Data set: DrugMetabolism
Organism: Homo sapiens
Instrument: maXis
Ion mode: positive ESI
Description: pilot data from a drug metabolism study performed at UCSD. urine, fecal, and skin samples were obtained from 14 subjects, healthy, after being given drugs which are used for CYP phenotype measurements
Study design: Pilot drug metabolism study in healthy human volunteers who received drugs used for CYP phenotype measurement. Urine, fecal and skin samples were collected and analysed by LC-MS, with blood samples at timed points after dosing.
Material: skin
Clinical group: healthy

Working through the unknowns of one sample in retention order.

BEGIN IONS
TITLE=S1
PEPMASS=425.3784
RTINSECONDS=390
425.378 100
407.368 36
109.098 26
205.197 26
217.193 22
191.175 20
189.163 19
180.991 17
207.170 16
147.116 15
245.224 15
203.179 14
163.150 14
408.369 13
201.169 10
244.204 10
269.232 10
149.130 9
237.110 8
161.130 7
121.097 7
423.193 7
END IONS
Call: Composition C30H49O+; not identified further.

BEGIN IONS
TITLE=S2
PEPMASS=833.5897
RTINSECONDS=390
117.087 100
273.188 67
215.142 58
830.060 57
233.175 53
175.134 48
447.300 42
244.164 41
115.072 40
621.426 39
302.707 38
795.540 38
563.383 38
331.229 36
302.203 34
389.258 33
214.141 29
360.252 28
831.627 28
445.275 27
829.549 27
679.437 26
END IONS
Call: Ion formula probably C48H83NO8P+. What was isolated is the M+1 isotope of that ion.

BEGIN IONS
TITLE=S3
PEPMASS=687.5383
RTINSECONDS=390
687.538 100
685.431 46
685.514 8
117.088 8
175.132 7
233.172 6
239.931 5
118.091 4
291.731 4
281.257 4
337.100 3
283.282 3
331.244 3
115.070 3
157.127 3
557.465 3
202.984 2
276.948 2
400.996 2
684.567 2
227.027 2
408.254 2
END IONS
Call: Ion formula probably C37H76NaO9+. Another ion of the same compound would help confirm this.

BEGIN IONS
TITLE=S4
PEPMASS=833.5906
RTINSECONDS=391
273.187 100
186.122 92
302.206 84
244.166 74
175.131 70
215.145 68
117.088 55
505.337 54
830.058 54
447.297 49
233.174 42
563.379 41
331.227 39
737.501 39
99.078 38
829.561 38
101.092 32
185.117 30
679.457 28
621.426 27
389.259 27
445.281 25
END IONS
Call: A weak lead: PC 40:7, C48H82NO8P, [M+H]+. What was isolated is the M+1 isotope of that ion.

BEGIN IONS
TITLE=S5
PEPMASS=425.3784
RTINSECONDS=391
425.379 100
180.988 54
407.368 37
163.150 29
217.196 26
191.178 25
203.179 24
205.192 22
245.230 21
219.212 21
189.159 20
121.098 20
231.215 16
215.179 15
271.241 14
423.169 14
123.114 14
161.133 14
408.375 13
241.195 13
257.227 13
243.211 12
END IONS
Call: Composition C30H49O+; not identified further.

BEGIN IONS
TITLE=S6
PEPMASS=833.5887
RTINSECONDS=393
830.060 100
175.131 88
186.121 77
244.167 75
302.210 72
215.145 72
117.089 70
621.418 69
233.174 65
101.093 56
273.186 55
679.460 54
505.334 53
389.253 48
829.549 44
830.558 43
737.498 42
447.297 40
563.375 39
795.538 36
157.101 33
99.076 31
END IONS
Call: Ion formula probably C48H83NO8P+. What was isolated is the M+1 isotope of that ion.

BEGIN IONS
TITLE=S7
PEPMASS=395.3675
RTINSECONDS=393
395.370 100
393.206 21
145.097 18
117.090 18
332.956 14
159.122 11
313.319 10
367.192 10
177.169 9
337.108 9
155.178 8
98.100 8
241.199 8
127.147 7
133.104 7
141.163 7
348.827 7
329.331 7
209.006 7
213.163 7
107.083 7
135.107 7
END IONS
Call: Small ions: 155.178 C11H23+, 141.163 C10H21+, 127.147 C9H19+. No formula scored well. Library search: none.

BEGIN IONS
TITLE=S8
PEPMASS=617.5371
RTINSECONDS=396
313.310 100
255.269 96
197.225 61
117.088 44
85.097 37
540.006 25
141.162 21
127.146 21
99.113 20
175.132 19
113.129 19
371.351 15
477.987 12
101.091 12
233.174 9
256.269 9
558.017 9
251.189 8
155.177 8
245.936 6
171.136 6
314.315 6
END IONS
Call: Small ions: 141.162 C10H21+, 127.146 C9H19+. No formula scored well. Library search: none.

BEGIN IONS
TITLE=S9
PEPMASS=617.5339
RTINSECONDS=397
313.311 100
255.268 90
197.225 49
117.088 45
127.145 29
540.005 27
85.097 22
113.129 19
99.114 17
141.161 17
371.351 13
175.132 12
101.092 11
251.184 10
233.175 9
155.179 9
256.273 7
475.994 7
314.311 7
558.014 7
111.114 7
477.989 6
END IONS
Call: Small ions: 155.179 C11H23+. Tentative formulas, best first: C36H73O7+, score 0.21. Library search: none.

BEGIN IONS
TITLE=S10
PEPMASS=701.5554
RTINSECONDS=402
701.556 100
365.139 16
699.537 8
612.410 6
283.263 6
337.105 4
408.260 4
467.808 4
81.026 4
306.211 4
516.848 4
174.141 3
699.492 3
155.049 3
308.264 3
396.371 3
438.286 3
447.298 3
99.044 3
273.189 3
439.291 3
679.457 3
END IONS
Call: Ion formula probably C38H78NaO9+. Another ion of the same compound would help confirm this.

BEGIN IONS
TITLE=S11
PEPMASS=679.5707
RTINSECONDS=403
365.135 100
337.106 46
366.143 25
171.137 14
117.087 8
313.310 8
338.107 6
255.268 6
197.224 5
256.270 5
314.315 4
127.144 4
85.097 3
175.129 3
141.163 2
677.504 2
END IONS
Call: Ion formula probably C38H79O9+.

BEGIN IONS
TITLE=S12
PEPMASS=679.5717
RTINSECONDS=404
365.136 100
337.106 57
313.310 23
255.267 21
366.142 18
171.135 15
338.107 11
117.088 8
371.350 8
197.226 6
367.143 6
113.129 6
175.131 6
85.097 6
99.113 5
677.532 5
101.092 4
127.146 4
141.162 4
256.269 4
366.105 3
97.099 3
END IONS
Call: Ion formula probably C38H79O9+.

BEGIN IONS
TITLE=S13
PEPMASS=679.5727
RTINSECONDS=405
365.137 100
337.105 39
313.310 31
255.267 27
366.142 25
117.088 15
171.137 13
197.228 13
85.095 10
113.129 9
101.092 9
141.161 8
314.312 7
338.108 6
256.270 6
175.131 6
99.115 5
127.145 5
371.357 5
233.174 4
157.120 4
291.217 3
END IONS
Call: Ion formula probably C38H79O9+.

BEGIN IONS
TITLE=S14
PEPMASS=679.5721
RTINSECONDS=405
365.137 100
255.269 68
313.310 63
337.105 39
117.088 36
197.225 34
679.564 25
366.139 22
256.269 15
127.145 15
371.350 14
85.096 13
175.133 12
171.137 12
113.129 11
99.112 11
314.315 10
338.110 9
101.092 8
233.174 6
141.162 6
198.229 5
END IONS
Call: Ion formula probably C38H79O9+.

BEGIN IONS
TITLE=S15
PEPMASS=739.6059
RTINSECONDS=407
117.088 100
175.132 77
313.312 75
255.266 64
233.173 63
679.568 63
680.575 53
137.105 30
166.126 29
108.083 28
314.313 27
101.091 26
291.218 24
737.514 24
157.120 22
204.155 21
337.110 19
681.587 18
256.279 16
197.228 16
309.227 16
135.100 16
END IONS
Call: Small ions: 135.100 C6H15O3+. No formula scored well. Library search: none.

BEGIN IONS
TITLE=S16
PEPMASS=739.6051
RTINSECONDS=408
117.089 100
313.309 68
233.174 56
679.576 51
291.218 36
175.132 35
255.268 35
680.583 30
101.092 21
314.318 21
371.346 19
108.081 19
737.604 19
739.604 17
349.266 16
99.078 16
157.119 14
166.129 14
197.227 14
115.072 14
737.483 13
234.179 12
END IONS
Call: Neutral losses: C2H4O2 to 679.576. Small ions: 108.081 C7H10N+. No formula scored well. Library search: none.

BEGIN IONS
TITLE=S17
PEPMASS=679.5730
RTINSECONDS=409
313.311 100 C20H41O2+
255.268 89 C17H35O+
197.226 42 C14H29+
365.136 39
117.088 37
85.097 25
679.571 23 precursor
314.315 19
141.161 18
113.129 17
175.131 17 C9H19O3+
99.113 16
127.146 16
256.271 16
371.352 16 C23H47O3+
337.104 15
101.092 15
233.174 11 C12H25O4+
366.140 10
309.225 7 C15H33O6+
155.178 6 C11H23+
338.112 4
END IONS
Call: Ion C38H79O9+, likely [M+H]+ of C38H78O9; structure open.
Ranked candidates for C38H78O9 [M+H]+: 0.13 CCCCCCCCCCCCCCOCC(C)OCC(C)OCC(C)OCC(C)OCC(C)OCC(C)OCC(C)OCC(C)O (in silico); 0.87 none of these

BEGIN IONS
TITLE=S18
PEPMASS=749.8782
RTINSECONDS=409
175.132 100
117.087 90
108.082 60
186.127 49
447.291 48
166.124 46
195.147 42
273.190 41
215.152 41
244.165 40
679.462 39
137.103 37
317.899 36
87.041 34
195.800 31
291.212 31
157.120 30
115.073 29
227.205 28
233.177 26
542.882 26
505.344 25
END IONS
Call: Small ions: 166.124 C10H16NO+, 108.082 C7H10N+. No formula scored well. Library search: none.

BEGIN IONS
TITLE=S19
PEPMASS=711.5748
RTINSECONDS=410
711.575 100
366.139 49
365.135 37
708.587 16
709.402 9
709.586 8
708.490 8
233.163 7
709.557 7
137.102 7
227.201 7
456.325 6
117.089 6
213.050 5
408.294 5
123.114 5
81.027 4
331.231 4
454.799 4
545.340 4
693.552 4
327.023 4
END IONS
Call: Ion formula probably C42H79O8+. Another ion of the same compound would help confirm this.

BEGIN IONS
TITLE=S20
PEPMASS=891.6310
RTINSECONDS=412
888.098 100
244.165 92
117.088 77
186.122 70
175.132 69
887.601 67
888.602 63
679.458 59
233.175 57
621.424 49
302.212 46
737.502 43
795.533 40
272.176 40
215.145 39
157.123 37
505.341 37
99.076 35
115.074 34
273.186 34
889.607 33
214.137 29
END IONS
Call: Small ions: 157.123 C9H17O2+. No formula scored well. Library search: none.

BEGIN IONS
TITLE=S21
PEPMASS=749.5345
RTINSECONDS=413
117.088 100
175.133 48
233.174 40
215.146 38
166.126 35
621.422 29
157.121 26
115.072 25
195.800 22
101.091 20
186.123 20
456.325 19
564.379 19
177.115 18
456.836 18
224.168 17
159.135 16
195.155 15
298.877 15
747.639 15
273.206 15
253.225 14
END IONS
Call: Ion formula probably C42H78KO8+. Another ion of the same compound would help confirm this. Much of the strong signal is not assigned to this ion.

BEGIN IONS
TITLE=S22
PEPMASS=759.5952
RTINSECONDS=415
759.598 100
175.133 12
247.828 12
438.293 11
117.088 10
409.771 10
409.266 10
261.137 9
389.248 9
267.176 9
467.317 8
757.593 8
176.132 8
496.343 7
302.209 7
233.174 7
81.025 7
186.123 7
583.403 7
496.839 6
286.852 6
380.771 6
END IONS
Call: Ion formula probably C41H84NaO10+. Another ion of the same compound would help confirm this.
